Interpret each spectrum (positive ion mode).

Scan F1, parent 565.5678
strong (>30%): 282.280 [C18H36NO+] 310.312 [C20H40NO+] 565.568 [C36H73N2O2+ precursor]
medium (5-30%): 281.296 [C18H37N2+] 283.283 299.305 [C18H39N2O+] 300.308 309.325 [C20H41N2+] 311.315 327.336 [C20H43N2O+] 328.341
weak (<5%): 247.828 562.402 563.316 563.377 563.714
ID: [M+H]+ of C36H72N2O2; probably N-[2-(hexadecanoylamino)ethyl]octadecanamide, CCCCCCCCCCCCCCCCCC(=O)NCCNC(=O)CCCCCCCCCCCCCCC or a near isomer. Observed at 538 s.
Candidates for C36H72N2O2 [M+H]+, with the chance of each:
- N-[2-(hexadecanoylamino)ethyl]octadecanamide, CCCCCCCCCCCCCCCCCC(=O)NCCNC(=O)CCCCCCCCCCCCCCC (72%)
- other (28%)

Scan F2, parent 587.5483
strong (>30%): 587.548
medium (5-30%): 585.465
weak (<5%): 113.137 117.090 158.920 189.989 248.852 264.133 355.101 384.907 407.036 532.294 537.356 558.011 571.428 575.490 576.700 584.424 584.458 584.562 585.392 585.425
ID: Best ion formula, uncertain: C36H72N2NaO2+. This ion alone may not settle the call. Observed at 538 s.

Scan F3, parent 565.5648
strong (>30%): 282.280 [C18H36NO+] 310.311 [C20H40NO+] 565.567 [C36H73N2O2+ precursor]
medium (5-30%): 281.294 [C18H37N2+] 283.282 299.306 [C18H39N2O+] 309.326 [C20H41N2+] 311.312 327.337 [C20H43N2O+] 563.379
weak (<5%): 117.091 [C6H13O2+] 328.338
ID: [M+H]+ of C36H72N2O2; probably N-[2-(hexadecanoylamino)ethyl]octadecanamide, CCCCCCCCCCCCCCCCCC(=O)NCCNC(=O)CCCCCCCCCCCCCCC or a near isomer. Likely class: Fatty Acyls. Observed at 539 s.
Candidates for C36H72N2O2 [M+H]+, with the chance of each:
- N-[2-(hexadecanoylamino)ethyl]octadecanamide, CCCCCCCCCCCCCCCCCC(=O)NCCNC(=O)CCCCCCCCCCCCCCC (72%)
- other (28%)

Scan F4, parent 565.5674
strong (>30%): 282.279 [C18H36NO+] 310.311 [C20H40NO+] 565.566 [C36H73N2O2+ precursor]
medium (5-30%): 281.293 [C18H37N2+] 283.281 299.304 [C18H39N2O+] 309.325 [C20H41N2+] 311.313 327.338 [C20H43N2O+]
weak (<5%): 175.132 300.308 328.343 562.404 563.382
ID: [M+H]+ of C36H72N2O2; probably N-[2-(hexadecanoylamino)ethyl]octadecanamide, CCCCCCCCCCCCCCCCCC(=O)NCCNC(=O)CCCCCCCCCCCCCCC or a near isomer. Likely class: Fatty Acyls. Observed at 539 s.
Candidates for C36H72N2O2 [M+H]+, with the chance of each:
- N-[2-(hexadecanoylamino)ethyl]octadecanamide, CCCCCCCCCCCCCCCCCC(=O)NCCNC(=O)CCCCCCCCCCCCCCC (73%)
- other (27%)

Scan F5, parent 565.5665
strong (>30%): 282.279 [C18H36NO+] 310.311 [C20H40NO+] 565.567 [C36H73N2O2+ precursor]
medium (5-30%): 281.298 283.282 299.305 [C18H39N2O+] 309.324 [C20H41N2+] 311.314 327.337 [C20H43N2O+]
weak (<5%): 300.308 328.343 562.339 562.393 563.394
ID: [M+H]+ of C36H72N2O2; probably N-[2-(hexadecanoylamino)ethyl]octadecanamide, CCCCCCCCCCCCCCCCCC(=O)NCCNC(=O)CCCCCCCCCCCCCCC or a near isomer. Observed at 540 s.
Candidates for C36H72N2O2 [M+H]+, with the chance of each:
- N-[2-(hexadecanoylamino)ethyl]octadecanamide, CCCCCCCCCCCCCCCCCC(=O)NCCNC(=O)CCCCCCCCCCCCCCC (72%)
- other (28%)

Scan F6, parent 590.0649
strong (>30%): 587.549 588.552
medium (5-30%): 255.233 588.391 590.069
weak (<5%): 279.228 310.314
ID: Likely inorganic or metal-containing ion. This scan alone may not settle the call. Observed at 544 s.

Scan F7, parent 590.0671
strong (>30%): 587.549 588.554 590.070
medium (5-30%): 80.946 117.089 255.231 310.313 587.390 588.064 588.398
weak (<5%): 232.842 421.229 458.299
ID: Likely inorganic or metal-containing ion. This scan alone may not settle the call. Observed at 545 s.

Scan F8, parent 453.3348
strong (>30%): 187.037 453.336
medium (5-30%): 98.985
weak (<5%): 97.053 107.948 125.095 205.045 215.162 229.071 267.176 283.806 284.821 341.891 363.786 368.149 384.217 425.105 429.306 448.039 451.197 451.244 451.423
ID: Best ion formula, uncertain: C30H45O3+. Observed at 553 s.

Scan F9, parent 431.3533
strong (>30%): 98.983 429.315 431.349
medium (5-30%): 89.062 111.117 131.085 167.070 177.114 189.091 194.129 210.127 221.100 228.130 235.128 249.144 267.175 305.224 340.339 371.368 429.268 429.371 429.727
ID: Best ion formula, uncertain: C28H47O3+. This scan alone may not settle the call. Observed at 554 s.

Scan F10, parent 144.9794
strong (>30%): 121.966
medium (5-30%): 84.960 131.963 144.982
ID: Likely inorganic or metal-containing ion. This scan alone may not settle the call. Observed at 564 s.

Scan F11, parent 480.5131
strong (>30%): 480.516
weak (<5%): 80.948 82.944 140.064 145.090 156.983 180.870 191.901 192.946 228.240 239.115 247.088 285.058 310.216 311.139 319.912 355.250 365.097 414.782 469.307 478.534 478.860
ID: Best ion formula, uncertain: C32H66NO+. This scan alone may not settle the call. Observed at 565 s.

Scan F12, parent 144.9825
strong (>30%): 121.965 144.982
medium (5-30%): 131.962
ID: Best ion formula, uncertain: C2H7ClO3P+. This scan alone may not settle the call. Much of the strong signal is not assigned to this ion. Observed at 568 s.

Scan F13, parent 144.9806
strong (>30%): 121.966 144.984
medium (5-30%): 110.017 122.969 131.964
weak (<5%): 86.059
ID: Likely inorganic or metal-containing ion. Observed at 570 s.

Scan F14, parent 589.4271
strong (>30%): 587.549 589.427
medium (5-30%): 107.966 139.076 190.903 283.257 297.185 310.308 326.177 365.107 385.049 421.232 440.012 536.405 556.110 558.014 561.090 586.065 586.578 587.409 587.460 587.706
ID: By mass alone: 139.076 C8H11O2+. No formula scored well. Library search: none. Observed at 571 s.

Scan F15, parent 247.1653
strong (>30%): 124.087 [C6H10N3+]
medium (5-30%): 80.945 90.978 108.063 148.088 149.084 165.113 [C8H13N4+ (loss of C4H6N2)] 193.990 206.927
weak (<5%): 117.949 153.997 166.119 189.106 190.159 206.136 214.952
ID: Best ion formula, uncertain: C12H19N6+. This scan alone may not settle the call. Observed at 574 s.

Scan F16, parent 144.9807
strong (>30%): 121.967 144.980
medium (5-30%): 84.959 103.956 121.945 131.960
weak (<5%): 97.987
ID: Likely inorganic or metal-containing ion. Observed at 575 s.

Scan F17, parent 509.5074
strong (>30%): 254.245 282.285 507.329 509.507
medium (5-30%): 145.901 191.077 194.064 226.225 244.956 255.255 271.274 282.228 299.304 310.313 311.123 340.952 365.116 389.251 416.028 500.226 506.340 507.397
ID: Best ion formula, uncertain: C32H65N2O2+. This scan alone may not settle the call. Observed at 580 s.

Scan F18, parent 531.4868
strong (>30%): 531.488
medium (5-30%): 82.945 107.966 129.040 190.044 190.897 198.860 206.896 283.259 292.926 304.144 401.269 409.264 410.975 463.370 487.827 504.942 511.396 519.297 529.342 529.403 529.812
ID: Best ion formula, uncertain: C32H64N2NaO2+. This ion alone may not settle the call. Observed at 580 s.

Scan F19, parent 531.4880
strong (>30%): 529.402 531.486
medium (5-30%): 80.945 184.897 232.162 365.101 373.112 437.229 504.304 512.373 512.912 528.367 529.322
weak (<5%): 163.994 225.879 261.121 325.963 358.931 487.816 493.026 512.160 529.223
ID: Best ion formula, uncertain: C32H64N2NaO2+. This ion alone may not settle the call. Observed at 581 s.

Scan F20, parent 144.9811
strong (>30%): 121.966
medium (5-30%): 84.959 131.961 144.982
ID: Likely inorganic or metal-containing ion. Observed at 585 s.

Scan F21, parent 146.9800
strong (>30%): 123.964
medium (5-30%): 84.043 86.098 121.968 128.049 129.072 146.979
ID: Likely inorganic or metal-containing ion. Observed at 586 s.

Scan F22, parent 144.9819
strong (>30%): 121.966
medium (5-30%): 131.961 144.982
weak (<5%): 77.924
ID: Likely inorganic or metal-containing ion. Observed at 588 s.

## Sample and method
Sample origin: Homo sapiens
Instrument: maXis
Study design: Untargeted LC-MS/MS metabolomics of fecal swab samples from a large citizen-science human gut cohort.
Clinical group: healthy
Extract: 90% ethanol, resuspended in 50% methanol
Material: feces
Study: AmericanGut3K dataset
